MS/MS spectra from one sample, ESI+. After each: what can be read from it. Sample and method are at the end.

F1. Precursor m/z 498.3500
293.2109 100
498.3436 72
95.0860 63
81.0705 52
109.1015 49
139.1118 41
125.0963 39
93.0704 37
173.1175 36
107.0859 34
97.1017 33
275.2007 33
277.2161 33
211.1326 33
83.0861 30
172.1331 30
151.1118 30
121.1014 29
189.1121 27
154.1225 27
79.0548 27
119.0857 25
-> Low-mass fragments fit 173.1175 C9H17O3+, 151.1118 C10H15O+, 139.1118 C9H15O+, 119.0857 C9H11+, 109.1015 C8H13+, 107.0859 C8H11+, 97.1017 C7H13+, 95.0860 C7H11+, 93.0704 C7H9+, 83.0861 C6H11+, 81.0705 C6H9+, 79.0548 C6H7+. No formula scored well. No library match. It comes off at 262 s.

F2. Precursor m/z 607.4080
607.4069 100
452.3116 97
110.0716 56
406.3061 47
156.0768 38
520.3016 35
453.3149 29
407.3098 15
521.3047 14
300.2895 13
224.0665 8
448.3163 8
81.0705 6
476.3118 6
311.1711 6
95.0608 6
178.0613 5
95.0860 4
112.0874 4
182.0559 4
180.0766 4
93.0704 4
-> Low-mass fragments fit 156.0768 C6H10N3O2+, 110.0716 C5H8N3+, 95.0608 C5H7N2+, 81.0705 C6H9+. Often a marker: 110.0716 (histidine immonium); isomers are possible. No formula scored well. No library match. It comes off at 264 s.

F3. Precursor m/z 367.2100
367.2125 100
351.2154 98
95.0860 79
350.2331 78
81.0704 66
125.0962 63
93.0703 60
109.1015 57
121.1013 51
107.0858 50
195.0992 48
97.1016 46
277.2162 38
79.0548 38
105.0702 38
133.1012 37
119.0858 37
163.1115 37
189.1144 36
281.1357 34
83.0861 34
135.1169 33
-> Low-mass fragments fit 119.0858 C9H11+, 109.1015 C8H13+, 107.0858 C8H11+, 105.0702 C8H9+, 97.1016 C7H13+, 95.0860 C7H11+, 93.0703 C7H9+, 83.0861 C6H11+, 81.0704 C6H9+, 79.0548 C6H7+. No formula scored well. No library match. It comes off at 265 s.

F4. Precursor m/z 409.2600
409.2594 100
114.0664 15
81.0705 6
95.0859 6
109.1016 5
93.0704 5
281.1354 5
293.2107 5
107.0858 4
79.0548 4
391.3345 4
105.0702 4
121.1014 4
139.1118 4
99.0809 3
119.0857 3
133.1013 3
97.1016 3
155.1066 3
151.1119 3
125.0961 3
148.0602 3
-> Low-mass fragments fit 151.1119 C10H15O+, 139.1118 C9H15O+, 119.0857 C9H11+, 114.0664 C4H8N3O+, 109.1016 C8H13+, 107.0858 C8H11+, 105.0702 C8H9+, 99.0809 C6H11O+, 97.1016 C7H13+, 95.0859 C7H11+, 93.0704 C7H9+, 81.0705 C6H9+, 79.0548 C6H7+. Formula candidates: C24H33N4O2+ (score 0.35, explains 90%). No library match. It comes off at 266 s.

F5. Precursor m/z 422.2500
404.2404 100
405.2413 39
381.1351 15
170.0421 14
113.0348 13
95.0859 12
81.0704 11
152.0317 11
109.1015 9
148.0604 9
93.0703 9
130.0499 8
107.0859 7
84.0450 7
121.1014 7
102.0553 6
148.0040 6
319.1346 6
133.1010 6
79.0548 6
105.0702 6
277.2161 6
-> Neutral losses: H2O to 404.2404. Low-mass fragments fit 130.0499 C5H8NO3+, 113.0348 C4H5N2O2+, 109.1015 C8H13+, 107.0859 C8H11+, 105.0702 C8H9+, 102.0553 C4H8NO2+, 95.0859 C7H11+, 93.0703 C7H9+, 84.0450 C4H6NO+, 81.0704 C6H9+, 79.0548 C6H7+. No formula scored well. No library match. It comes off at 267 s.

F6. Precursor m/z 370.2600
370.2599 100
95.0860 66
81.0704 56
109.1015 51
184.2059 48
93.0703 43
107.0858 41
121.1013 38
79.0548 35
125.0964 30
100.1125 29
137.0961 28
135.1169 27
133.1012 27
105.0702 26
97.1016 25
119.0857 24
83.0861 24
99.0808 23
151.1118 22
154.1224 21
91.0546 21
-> Formula candidates: C20H36NO5+ (score 0.68, explains 100%). The first would be C20H35NO5 as [M+H]+. Under C20H36NO5+: main product ions: 184.2059 C12H26N+, 154.1224 C9H16NO+, 151.1118 C10H15O+, 137.0961 C9H13O+, 119.0857 C9H11+, 109.1015 C8H13+, 107.0858 C8H11+, 105.0702 C8H9+, 100.1125 C6H14N+, 99.0808 C6H11O+, 97.1016 C7H13+, 95.0860 C7H11+, 93.0703 C7H9+, 91.0546 C7H7+, 83.0861 C6H11+, 81.0704 C6H9+, 79.0548 C6H7+. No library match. It comes off at 269 s.

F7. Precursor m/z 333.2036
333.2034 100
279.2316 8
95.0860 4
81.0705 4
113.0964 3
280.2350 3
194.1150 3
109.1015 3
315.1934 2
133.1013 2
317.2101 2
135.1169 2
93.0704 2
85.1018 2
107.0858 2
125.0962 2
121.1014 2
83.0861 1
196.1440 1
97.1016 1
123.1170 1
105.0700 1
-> Likely formula C18H30O4 ([M+Na]+, ion C18H30NaO4+). (p = 0.90). It comes off at 270 s.
Annotated peaks: 81.0705 = C6H9+; 83.0861 = C6H11+; 85.1018 = C6H13+; 93.0704 = C7H9+; 95.0860 = C7H11+; 97.1016 = C7H13+; 105.0700 = C8H9+; 107.0858 = C8H11+; 109.1015 = C8H13+; 113.0964 = C7H13O+; 123.1170 = C9H15+; 315.1934 = C18H28NaO3+ (H2O lost); 333.2034 = precursor

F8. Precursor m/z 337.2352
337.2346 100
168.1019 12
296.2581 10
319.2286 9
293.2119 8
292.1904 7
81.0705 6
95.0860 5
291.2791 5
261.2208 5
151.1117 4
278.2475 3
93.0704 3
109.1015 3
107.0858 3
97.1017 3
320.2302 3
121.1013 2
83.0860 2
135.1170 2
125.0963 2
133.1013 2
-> Tentative composition C18H34NaO4+. This ion alone may not settle the call. It comes off at 270 s.

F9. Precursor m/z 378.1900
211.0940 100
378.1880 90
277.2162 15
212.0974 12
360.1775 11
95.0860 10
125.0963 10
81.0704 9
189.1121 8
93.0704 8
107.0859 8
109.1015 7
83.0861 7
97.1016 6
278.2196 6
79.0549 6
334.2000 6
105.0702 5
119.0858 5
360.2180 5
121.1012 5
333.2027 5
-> Low-mass fragments fit 109.1015 C8H13+, 107.0859 C8H11+, 105.0702 C8H9+, 97.1016 C7H13+, 95.0860 C7H11+, 93.0704 C7H9+, 83.0861 C6H11+, 81.0704 C6H9+, 79.0549 C6H7+. Formula candidates: C18H29NNaO6+ (score 0.12, explains 81%). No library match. It comes off at 270 s.

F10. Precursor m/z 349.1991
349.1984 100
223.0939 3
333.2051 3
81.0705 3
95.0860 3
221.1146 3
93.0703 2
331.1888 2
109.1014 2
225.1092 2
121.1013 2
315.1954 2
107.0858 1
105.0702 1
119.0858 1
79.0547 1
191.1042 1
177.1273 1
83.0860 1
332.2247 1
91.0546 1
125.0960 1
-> Tentative composition C18H30NaO5+. (p = 0.57). It comes off at 271 s.
Annotated peaks: 79.0547 = C6H7+; 81.0705 = C6H9+; 83.0860 = C6H11+; 91.0546 = C7H7+; 93.0703 = C7H9+; 95.0860 = C7H11+; 105.0702 = C8H9+; 107.0858 = C8H11+; 109.1014 = C8H13+; 119.0858 = C9H11+; 177.1273 = C12H17O+ (C6H13NaO4 lost); 191.1042 = C10H16NaO2+ (C8H14O3 lost); 221.1146 = C11H18NaO3+ (C7H12O2 lost); 223.0939 = C10H16NaO4+ (C8H14O lost); 331.1888 = C18H28NaO4+ (H2O lost); 349.1984 = precursor

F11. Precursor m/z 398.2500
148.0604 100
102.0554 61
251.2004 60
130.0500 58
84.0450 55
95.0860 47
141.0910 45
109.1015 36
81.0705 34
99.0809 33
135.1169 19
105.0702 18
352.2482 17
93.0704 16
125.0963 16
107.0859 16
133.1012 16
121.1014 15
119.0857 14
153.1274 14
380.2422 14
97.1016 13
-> Low-mass fragments fit 153.1274 C10H17O+, 141.0910 C8H13O2+, 130.0500 C5H8NO3+, 119.0857 C9H11+, 109.1015 C8H13+, 107.0859 C8H11+, 105.0702 C8H9+, 102.0554 C4H8NO2+, 99.0809 C6H11O+, 97.1016 C7H13+, 95.0860 C7H11+, 93.0704 C7H9+, 84.0450 C4H6NO+, 81.0705 C6H9+. Often a marker: 84.0450 (glutamate or glutamine fragment); isomers are possible. No formula scored well. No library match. It comes off at 271 s.

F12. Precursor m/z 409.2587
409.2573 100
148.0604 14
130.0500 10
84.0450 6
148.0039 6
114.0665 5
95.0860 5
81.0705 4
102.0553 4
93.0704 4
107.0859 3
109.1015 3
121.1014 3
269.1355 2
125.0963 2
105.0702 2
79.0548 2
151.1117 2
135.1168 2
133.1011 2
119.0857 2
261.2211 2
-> Tentative composition C23H37O6+. A better scan would help confirm this. It comes off at 272 s.

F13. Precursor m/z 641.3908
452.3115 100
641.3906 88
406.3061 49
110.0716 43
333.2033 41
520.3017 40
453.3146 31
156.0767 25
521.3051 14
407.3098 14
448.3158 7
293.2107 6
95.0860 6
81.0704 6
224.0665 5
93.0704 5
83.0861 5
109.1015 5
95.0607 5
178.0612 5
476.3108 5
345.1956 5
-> Low-mass fragments fit 156.0767 C6H10N3O2+, 110.0716 C5H8N3+, 109.1015 C8H13+, 95.0860 C7H11+, 93.0704 C7H9+, 83.0861 C6H11+, 81.0704 C6H9+. Often a marker: 110.0716 (histidine immonium); isomers are possible. No formula scored well. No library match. It comes off at 274 s.

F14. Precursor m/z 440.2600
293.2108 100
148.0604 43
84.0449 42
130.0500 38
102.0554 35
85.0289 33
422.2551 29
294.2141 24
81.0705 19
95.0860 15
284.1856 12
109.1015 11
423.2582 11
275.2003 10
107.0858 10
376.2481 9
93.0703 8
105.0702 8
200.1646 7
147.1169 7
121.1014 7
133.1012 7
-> Low-mass fragments fit 147.1169 C11H15+, 130.0500 C5H8NO3+, 109.1015 C8H13+, 107.0858 C8H11+, 105.0702 C8H9+, 102.0554 C4H8NO2+, 95.0860 C7H11+, 93.0703 C7H9+, 85.0289 C4H5O2+, 84.0449 C4H6NO+, 81.0705 C6H9+. Often a marker: 84.0449 (glutamate or glutamine fragment); isomers are possible. No formula scored well. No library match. It comes off at 274 s.

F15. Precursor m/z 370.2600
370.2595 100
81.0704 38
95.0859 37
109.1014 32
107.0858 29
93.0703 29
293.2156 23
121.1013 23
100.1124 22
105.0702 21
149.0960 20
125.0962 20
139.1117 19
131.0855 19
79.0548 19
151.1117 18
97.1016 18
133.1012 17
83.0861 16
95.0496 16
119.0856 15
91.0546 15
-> Tentative composition C20H36NO5+. A better scan would help confirm this. (p = 0.65). It comes off at 274 s.
Annotated peaks: 79.0548 = C6H7+; 81.0704 = C6H9+; 83.0861 = C6H11+; 91.0546 = C7H7+; 93.0703 = C7H9+; 95.0496 = C6H7O+; 95.0859 = C7H11+; 97.1016 = C7H13+; 100.1124 = C6H14N+; 105.0702 = C8H9+; 107.0858 = C8H11+; 109.1014 = C8H13+; 119.0856 = C9H11+; 131.0855 = C10H11+; 139.1117 = C9H15O+; 149.0960 = C10H13O+; 151.1117 = C10H15O+; 370.2595 = precursor

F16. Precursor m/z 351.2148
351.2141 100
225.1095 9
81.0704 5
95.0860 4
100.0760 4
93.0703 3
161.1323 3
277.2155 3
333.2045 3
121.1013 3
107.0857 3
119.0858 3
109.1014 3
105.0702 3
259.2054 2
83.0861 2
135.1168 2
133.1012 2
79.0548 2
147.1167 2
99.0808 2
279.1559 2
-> Neutral losses: H2O to 333.2045, C2H2O3 to 277.2155. Low-mass fragments fit 161.1323 C12H17+, 147.1167 C11H15+, 119.0858 C9H11+, 109.1014 C8H13+, 107.0857 C8H11+, 105.0702 C8H9+, 100.0760 C5H10NO+, 99.0808 C6H11O+, 95.0860 C7H11+, 93.0703 C7H9+, 83.0861 C6H11+, 81.0704 C6H9+, 79.0548 C6H7+. No formula scored well. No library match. It comes off at 277 s.

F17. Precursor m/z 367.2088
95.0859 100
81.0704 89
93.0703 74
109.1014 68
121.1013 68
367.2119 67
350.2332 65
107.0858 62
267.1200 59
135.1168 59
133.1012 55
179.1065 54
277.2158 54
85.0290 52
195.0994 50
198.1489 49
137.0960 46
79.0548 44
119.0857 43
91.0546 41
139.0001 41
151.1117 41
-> Tentative composition C18H32NaO6+. (p = 0.52). It comes off at 277 s.
Annotated peaks: 79.0548 = C6H7+; 81.0704 = C6H9+; 85.0290 = C4H5O2+; 91.0546 = C7H7+; 93.0703 = C7H9+; 95.0859 = C7H11+; 107.0858 = C8H11+; 109.1014 = C8H13+; 119.0857 = C9H11+; 137.0960 = C9H13O+; 139.0001 = C4H4NaO4+; 151.1117 = C10H15O+; 179.1065 = C11H15O2+ (C7H17NaO4 lost); 195.0994 = C9H16NaO3+ (C9H16O3 lost); 267.1200 = C12H20NaO5+ (C6H12O lost); 367.2119 = precursor

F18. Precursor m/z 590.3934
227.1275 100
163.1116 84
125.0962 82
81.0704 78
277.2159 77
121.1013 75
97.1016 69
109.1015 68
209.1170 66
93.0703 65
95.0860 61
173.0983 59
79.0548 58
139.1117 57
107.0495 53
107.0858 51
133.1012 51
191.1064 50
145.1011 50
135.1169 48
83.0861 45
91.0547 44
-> Low-mass fragments fit 145.1011 C11H13+, 139.1117 C9H15O+, 109.1015 C8H13+, 107.0858 C8H11+, 107.0495 C7H7O+, 97.1016 C7H13+, 95.0860 C7H11+, 93.0703 C7H9+, 91.0547 C7H7+, 83.0861 C6H11+, 81.0704 C6H9+, 79.0548 C6H7+. Often a marker: 91.0547 (benzyl or tropylium); isomers are possible. No formula scored well. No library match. It comes off at 278 s.

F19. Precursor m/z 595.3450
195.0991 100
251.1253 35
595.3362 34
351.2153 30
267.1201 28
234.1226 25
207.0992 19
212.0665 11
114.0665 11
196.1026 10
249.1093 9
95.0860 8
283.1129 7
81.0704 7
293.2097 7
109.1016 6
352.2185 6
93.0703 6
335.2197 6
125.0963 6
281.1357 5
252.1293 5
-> Low-mass fragments fit 114.0665 C4H8N3O+, 109.1016 C8H13+, 95.0860 C7H11+, 93.0703 C7H9+, 81.0704 C6H9+. Formula candidates: C28H47N6O8+ (score 0.18, explains 96%). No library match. It comes off at 278 s.

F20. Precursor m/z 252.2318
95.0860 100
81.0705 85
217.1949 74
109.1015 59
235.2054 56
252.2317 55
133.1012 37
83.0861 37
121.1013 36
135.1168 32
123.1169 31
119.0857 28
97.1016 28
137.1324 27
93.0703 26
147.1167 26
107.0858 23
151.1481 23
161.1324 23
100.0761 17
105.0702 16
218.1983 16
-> A weak lead: FA 16:2 amide, C16H29NO, [M+H]+. (p = 0.53). It comes off at 279 s.
Annotated peaks: 81.0705 = C6H9+ (C10H21NO lost); 83.0861 = C6H11+ (C10H19NO lost); 93.0703 = C7H9+ (C9H21NO lost); 95.0860 = C7H11+ (C9H19NO lost); 97.1016 = C7H13+ (C9H17NO lost); 100.0761 = C5H10NO+ (C11H20 lost); 105.0702 = C8H9+ (C8H21NO lost); 107.0858 = C8H11+ (C8H19NO lost); 109.1015 = C8H13+ (C8H17NO lost); 119.0857 = C9H11+ (C7H19NO lost); 123.1169 = C9H15+ (C7H15NO lost); 137.1324 = C10H17+ (C6H13NO lost); 151.1481 = C11H19+ (C5H11NO lost); 217.1949 = C16H25+ (H2O + NH3 lost); 235.2054 = C16H27O+ (NH3 lost); 252.2317 = precursor

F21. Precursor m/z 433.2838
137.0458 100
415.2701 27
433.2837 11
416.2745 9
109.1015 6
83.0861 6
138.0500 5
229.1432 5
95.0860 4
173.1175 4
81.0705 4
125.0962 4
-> Low-mass fragments fit 137.0458 C5H5N4O+, 109.1015 C8H13+, 83.0861 C6H11+. No formula scored well. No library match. It comes off at 280 s.

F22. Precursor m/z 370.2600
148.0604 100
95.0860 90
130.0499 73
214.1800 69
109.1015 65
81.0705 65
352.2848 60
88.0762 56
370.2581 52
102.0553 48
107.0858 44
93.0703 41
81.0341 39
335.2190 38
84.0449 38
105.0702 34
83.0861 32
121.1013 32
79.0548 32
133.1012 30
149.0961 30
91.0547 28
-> Tentative composition C20H36NO5+. (p = 0.82). It comes off at 280 s.
Annotated peaks: 79.0548 = C6H7+; 81.0341 = C5H5O+; 81.0705 = C6H9+; 83.0861 = C6H11+; 84.0449 = C4H6NO+; 88.0762 = C4H10NO+; 91.0547 = C7H7+; 93.0703 = C7H9+; 95.0860 = C7H11+; 102.0553 = C4H8NO2+; 105.0702 = C8H9+; 107.0858 = C8H11+; 109.1015 = C8H13+; 130.0499 = C5H8NO3+; 148.0604 = C5H10NO4+; 149.0961 = C10H13O+; 214.1800 = C12H24NO2+ (C8H12O3 lost); 370.2581 = precursor

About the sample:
Source given for the study: Homo sapiens
Acquired on: Q Exactive
Preparation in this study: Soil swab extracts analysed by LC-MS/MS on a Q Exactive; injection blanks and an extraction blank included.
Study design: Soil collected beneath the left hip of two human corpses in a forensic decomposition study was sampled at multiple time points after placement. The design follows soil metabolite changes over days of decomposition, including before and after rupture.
Setting: pine forest
Health: post rupture
Time: 18 days since placement
Treatment: corpse decomposition
Material: soil beneath corpse left hip
Title: Soil from Forensics Body Decomposition Project
